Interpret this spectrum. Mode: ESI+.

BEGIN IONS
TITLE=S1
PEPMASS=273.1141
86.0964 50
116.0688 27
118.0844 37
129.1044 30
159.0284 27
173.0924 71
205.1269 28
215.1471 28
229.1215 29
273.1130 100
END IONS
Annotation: Formula: undetermined. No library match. Retention time: 1.3 min.

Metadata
Organism: Mus musculus
Mass spectrometer: maXis
Preparation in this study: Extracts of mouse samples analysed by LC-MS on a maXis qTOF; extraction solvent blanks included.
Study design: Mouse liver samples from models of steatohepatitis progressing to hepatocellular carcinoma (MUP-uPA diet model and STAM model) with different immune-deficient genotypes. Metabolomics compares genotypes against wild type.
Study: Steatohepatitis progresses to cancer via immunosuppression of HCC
